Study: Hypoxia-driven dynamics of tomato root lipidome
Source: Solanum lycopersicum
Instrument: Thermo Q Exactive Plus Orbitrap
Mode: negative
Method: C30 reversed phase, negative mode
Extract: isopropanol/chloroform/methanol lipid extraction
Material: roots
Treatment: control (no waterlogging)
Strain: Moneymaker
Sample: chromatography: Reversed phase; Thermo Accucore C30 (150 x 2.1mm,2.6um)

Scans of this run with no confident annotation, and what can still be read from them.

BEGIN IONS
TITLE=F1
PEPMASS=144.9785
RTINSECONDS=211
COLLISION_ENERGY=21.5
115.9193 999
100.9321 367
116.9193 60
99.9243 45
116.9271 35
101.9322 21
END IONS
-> Likely inorganic or metal-containing ion. (p = 0.80) The spectrum may be mixed.

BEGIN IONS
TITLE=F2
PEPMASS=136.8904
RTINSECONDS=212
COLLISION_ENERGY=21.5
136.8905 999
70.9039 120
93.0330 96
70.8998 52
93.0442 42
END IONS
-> Likely inorganic or metal-containing ion. A better scan would help confirm this. (p = 0.78)

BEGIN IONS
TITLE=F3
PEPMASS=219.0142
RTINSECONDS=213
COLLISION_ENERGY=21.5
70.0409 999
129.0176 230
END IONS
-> Likely inorganic or metal-containing ion. A better scan would help confirm this. (p = 0.78) The spectrum may be mixed.

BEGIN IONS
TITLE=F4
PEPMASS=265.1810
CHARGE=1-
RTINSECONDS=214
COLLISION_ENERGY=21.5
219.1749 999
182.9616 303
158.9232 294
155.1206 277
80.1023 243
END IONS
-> The ion is C16H25O3-.

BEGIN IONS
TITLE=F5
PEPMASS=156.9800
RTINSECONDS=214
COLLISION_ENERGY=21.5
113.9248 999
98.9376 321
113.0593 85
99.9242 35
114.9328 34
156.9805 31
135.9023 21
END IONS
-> Likely inorganic or metal-containing ion. (p = 0.80)

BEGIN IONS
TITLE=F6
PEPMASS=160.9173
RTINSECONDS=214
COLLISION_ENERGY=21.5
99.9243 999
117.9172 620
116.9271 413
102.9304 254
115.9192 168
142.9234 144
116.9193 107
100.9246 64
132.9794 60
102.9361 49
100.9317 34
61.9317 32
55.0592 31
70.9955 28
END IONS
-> Likely inorganic or metal-containing ion. (p = 0.80) The spectrum may be mixed.

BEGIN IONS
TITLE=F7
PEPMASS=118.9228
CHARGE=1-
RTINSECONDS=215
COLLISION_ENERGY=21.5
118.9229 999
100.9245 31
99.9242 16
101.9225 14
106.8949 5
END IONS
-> Likely inorganic or metal-containing ion. (p = 0.80)

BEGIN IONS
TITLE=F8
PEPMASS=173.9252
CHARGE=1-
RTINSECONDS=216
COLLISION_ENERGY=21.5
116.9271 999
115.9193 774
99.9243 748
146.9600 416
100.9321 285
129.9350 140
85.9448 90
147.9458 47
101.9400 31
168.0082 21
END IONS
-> Likely inorganic or metal-containing ion. (p = 0.80)

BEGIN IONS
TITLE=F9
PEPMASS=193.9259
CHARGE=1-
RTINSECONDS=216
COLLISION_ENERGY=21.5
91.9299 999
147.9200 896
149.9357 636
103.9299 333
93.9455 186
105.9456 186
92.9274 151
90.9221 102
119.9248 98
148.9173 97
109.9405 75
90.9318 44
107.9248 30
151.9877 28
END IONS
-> Likely inorganic or metal-containing ion. (p = 0.80)

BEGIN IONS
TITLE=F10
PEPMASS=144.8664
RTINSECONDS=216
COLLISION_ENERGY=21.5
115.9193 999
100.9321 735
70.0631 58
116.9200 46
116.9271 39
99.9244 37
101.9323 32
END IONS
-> Likely inorganic or metal-containing ion. (p = 0.80) The spectrum may be mixed.

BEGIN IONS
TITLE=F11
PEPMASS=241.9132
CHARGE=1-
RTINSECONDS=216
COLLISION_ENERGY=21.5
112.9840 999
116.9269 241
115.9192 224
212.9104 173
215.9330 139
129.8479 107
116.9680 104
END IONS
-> Likely inorganic or metal-containing ion. (p = 0.80)

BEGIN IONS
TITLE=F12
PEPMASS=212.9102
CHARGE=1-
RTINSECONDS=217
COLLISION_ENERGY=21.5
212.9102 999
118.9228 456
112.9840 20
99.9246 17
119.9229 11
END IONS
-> Likely inorganic or metal-containing ion. (p = 0.80)

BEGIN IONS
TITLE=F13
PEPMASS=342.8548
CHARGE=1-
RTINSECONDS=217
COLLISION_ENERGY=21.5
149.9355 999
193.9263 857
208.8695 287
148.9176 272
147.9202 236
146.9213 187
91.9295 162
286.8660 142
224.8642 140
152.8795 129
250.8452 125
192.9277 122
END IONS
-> Likely inorganic or metal-containing ion. (p = 0.80)

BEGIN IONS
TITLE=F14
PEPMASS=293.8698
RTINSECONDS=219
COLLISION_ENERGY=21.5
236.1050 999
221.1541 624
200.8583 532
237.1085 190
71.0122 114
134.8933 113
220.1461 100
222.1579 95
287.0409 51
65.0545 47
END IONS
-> Likely inorganic or metal-containing ion. (p = 0.80) The spectrum may be mixed.

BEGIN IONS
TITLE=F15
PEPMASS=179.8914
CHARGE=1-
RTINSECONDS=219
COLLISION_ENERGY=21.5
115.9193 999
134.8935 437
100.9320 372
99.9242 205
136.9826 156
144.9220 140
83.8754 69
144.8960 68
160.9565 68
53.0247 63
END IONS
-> Likely inorganic or metal-containing ion. (p = 0.80)

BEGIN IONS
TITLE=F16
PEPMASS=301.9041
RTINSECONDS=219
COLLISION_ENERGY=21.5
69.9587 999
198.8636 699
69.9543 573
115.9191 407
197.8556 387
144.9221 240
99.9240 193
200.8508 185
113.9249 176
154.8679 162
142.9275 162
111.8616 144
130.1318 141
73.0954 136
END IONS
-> Likely inorganic or metal-containing ion. (p = 0.65)

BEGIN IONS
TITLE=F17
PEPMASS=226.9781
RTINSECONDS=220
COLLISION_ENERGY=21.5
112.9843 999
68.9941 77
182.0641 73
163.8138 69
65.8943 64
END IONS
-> Likely inorganic or metal-containing ion. (p = 0.65)

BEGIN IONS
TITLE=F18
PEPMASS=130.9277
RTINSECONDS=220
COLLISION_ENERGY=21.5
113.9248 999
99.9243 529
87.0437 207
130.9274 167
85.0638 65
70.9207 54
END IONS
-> Likely inorganic or metal-containing ion. (p = 0.80)

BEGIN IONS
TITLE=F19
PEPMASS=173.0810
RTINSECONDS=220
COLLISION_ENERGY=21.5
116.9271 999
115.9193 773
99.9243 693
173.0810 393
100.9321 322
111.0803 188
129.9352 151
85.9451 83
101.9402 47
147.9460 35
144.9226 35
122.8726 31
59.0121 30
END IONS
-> Likely inorganic or metal-containing ion. (p = 0.80)

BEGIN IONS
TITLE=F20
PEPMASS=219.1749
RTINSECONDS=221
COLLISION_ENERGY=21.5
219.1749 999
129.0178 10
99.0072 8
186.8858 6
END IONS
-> Ion formula probably C15H23O-. A better scan would help confirm this.

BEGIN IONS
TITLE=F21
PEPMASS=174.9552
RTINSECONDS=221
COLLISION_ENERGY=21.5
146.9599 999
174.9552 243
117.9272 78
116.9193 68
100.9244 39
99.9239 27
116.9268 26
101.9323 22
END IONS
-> Likely inorganic or metal-containing ion. (p = 0.80)

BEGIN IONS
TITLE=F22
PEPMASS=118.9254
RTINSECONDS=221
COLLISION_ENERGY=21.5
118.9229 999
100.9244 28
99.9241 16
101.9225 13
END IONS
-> Likely inorganic or metal-containing ion. (p = 0.80)

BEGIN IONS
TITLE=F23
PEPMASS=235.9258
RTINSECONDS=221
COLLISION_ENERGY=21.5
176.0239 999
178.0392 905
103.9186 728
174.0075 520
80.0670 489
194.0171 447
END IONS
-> Likely inorganic or metal-containing ion. A better scan would help confirm this. (p = 0.78)

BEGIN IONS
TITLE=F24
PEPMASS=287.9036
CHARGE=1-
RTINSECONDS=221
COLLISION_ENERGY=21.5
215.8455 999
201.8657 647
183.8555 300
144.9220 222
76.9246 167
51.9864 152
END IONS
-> Likely inorganic or metal-containing ion. (p = 0.80)

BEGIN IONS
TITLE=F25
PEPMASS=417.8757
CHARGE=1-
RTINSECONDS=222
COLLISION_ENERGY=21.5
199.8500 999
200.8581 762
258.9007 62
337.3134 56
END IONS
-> Likely inorganic or metal-containing ion. (p = 0.80)

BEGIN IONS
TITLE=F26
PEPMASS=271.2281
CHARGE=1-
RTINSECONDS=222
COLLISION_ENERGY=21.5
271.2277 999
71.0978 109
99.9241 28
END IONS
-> Ion formula probably C16H31O3-. A better scan would help confirm this.

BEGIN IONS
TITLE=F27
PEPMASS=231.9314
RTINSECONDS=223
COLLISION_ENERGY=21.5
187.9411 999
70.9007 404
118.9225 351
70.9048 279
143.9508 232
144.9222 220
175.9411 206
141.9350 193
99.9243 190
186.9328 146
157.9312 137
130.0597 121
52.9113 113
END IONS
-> Likely inorganic or metal-containing ion. (p = 0.80)

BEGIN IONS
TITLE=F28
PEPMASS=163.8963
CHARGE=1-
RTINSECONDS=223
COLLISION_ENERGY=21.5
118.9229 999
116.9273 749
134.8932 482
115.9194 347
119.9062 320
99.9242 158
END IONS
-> Likely inorganic or metal-containing ion. (p = 0.80)

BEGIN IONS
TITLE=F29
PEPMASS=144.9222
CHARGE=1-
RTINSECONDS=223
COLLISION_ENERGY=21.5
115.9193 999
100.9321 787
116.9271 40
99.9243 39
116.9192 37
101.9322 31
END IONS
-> Likely inorganic or metal-containing ion. (p = 0.80)
